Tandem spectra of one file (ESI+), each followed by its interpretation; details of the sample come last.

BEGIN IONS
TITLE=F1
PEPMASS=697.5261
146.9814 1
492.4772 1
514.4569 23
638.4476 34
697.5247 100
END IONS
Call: The ion is C37H75N2NaO6P+. It comes off at 310 s.

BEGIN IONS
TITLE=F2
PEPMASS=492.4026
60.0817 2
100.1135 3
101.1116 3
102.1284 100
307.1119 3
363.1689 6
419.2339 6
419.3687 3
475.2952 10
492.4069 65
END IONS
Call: Formula candidates: C30H54NO4+ (score 0.14, explains 38%). Small ions: 102.1284 C6H16N+. It comes off at 285 s.

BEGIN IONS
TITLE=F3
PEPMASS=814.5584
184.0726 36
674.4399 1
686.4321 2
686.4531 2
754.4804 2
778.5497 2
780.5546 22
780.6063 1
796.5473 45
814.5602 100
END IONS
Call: Fragments: 796.5473 C44H79NO9P+, 184.0726 C5H15NO4P+. Tentative composition C44H81NO10P+. Class: Glycerophospholipids. Confidence 0.83. It comes off at 283 s.

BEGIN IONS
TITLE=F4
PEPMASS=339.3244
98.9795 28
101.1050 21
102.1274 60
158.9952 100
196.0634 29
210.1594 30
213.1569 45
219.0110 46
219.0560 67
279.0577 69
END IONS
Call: Small ions: 102.1274 C6H16N+. It comes off at 304 s.

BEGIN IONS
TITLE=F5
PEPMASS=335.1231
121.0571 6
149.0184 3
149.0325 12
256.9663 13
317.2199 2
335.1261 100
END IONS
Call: Tentative composition C19H20NaO4+. This ion alone may not settle the call. It comes off at 297 s.

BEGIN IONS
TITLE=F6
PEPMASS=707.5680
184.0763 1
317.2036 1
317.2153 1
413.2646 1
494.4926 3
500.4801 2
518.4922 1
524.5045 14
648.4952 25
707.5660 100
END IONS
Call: Formula candidates: C38H80N2O7P+ (score 0.09, explains 100%). Mass differences fit C3H9N to 648.4952. It comes off at 318 s.

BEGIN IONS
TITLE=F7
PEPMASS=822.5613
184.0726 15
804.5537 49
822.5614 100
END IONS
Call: Peaks explained: 804.5537 C46H79NO8P+, 184.0726 C5H15NO4P+. Likely the lipid PC 38:6;O (C46H80NO9P, [M+H]+). Confidence 0.80. It comes off at 296 s.

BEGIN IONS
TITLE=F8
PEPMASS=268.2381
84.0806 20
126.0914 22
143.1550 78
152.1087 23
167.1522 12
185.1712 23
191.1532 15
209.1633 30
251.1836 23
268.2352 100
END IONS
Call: Small ions: 143.1550 C8H19N2+, 84.0806 C5H10N+. Commonly read as 84.0806 (lysine or pipecolate immonium), though other structures fit. It comes off at 292 s.

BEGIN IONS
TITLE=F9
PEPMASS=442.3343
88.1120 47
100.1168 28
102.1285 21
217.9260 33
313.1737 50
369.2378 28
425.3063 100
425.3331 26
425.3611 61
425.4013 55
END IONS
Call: Small ions: 102.1285 C6H16N+, 88.1120 C5H14N+. It comes off at 294 s.

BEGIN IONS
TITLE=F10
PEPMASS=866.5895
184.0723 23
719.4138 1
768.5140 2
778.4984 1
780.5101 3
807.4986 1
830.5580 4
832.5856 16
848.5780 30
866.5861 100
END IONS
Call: Likely the lipid PC 40:6;O2 (C48H84NO10P, [M+H]+). Confidence 0.72. It comes off at 312 s.

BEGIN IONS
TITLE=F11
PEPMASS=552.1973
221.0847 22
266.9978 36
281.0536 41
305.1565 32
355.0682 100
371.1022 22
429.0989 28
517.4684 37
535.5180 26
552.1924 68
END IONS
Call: No confident match or formula. It comes off at 323 s.

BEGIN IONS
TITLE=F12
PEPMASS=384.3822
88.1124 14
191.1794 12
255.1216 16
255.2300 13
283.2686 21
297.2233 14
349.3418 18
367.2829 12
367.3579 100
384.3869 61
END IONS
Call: Assigned ions: 367.3579 C24H47O2+, 191.1794 C14H23+, 88.1124 C5H14N+. Tentative composition C24H50NO2+. It comes off at 284 s.

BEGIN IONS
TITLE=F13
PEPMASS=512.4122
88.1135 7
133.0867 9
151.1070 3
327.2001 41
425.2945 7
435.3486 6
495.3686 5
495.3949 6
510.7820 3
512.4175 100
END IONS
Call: Tentative composition C26H58NO8+. This scan alone may not settle the call. Confidence 0.64. It comes off at 293 s.
Structure candidates for C26H54O8 [M+NH4]+, most likely first: Dodecylheptaglycol, CCCCCCCCCCCCOCCOCCOCCOCCOCCOCCOCCO, p=9%; CCCCCCCCCCC(C)OCCOCCOCCOCCOCCOCCOCCO (in silico), p=4%; CCCCCCCC(CCCC)OCCOCCOCCOCCOCCOCCOCCO, p=3%; other, p=84%

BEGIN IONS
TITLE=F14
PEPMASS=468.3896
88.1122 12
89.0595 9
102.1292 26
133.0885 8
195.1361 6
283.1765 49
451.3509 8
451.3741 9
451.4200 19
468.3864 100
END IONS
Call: Small ions: 89.0595 C4H9O2+, 88.1122 C5H14N+. Commonly read as 89.0595 (polyethylene glycol unit), though other structures fit. It comes off at 293 s.

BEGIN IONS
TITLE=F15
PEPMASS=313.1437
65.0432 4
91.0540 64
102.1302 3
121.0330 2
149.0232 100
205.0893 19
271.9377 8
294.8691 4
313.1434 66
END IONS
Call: Fragments: 149.0232 C8H5O3+, 91.0540 C7H7+. Likely Benzyl butyl phthalate, CCCCOC(=O)c1ccccc1C(=O)OCc1ccccc1 or a close isomer (C19H20O4, [M+H]+). Class: Benzene and substituted derivatives. Confidence 0.81. It comes off at 282 s.
Structure candidates for C19H20O4 [M+H]+, most likely first: Benzyl butyl phthalate, CCCCOC(=O)c1ccccc1C(=O)OCc1ccccc1, p=45%; other, p=55%

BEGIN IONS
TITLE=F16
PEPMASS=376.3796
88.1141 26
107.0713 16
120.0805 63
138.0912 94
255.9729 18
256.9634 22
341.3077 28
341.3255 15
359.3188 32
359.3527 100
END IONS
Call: The ion is C22H50NO3+. This scan alone may not settle the call. It comes off at 292 s.

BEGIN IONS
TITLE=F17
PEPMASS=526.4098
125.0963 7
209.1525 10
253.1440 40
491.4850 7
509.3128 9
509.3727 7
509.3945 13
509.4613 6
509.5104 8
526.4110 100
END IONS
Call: Peaks explained: 253.1440 C14H21O4+, 125.0963 C8H13O+. Tentative composition C30H56NO6+. It comes off at 320 s.

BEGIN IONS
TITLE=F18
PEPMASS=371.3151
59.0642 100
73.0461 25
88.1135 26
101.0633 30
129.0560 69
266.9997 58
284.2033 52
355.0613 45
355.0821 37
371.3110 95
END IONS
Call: Not annotated. It comes off at 292 s.

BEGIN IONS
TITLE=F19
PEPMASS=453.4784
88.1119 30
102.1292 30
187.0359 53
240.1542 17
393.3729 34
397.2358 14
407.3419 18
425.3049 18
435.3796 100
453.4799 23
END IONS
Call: Small ions: 88.1119 C5H14N+. It comes off at 325 s.

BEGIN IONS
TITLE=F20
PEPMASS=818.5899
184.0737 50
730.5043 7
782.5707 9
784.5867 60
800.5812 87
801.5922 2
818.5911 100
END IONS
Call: Main product ions: 800.5812 C44H83NO9P+, 782.5707 C44H81NO8P+, 730.5043 C39H73NO9P+, 184.0737 C5H15NO4P+. A weak lead: PC 36:2;O2, C44H84NO10P, [M+H]+. Confidence 0.56. It comes off at 307 s.

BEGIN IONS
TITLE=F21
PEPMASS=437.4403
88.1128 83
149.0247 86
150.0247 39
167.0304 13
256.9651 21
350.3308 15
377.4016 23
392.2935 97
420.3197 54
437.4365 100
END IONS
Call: Small ions: 88.1128 C5H14N+. It comes off at 287 s.

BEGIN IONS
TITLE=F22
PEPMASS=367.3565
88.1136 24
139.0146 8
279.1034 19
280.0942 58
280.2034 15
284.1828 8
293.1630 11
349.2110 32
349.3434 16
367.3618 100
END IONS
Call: No confident match or formula. It comes off at 289 s.

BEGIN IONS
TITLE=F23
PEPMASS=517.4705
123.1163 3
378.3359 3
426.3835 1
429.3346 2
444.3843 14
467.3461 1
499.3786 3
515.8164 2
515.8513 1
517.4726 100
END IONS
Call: Formula candidates: C33H61N2O2+ (score 0.15, explains 42%). It comes off at 301 s.

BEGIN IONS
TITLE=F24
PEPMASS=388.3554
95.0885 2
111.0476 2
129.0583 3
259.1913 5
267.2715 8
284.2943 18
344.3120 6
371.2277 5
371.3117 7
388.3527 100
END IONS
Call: Unassigned. It comes off at 325 s.

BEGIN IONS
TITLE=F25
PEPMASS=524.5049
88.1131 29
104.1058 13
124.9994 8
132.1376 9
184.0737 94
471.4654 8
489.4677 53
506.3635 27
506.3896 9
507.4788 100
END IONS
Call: Mass differences fit NH3 to 507.4788, H2O + NH3 to 489.4677. Small ions: 132.1376 C7H18NO+, 88.1131 C5H14N+. It comes off at 298 s.

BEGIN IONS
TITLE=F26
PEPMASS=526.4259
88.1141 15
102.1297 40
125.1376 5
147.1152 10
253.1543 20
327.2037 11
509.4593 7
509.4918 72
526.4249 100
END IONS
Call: Tentative composition C34H56NO3+. It comes off at 305 s.

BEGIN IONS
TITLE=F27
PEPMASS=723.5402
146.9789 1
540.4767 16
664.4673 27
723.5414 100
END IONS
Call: A weak lead: SM 34:2;O2, C39H77N2O6P, [M+Na]+. Confidence 0.55. It comes off at 313 s.

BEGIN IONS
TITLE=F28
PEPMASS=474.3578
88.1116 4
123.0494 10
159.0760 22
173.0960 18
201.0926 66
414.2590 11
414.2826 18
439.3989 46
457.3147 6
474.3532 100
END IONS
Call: Small ions: 159.0760 C6H11N2O3+, 88.1116 C5H14N+. It comes off at 312 s.

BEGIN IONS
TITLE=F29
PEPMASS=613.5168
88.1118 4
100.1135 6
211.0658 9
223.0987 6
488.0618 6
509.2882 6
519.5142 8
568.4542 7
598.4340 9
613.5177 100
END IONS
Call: Small ions: 88.1118 C5H14N+. It comes off at 310 s.

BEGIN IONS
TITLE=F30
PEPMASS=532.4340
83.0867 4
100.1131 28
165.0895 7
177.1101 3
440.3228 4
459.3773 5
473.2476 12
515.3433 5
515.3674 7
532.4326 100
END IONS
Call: Small ions: 100.1131 C6H14N+, 83.0867 C6H11+. It comes off at 305 s.

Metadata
Species: Mus musculus
Genotype: db/db
Material: plasma
Health: diabetic
Enos background: +/+
Title: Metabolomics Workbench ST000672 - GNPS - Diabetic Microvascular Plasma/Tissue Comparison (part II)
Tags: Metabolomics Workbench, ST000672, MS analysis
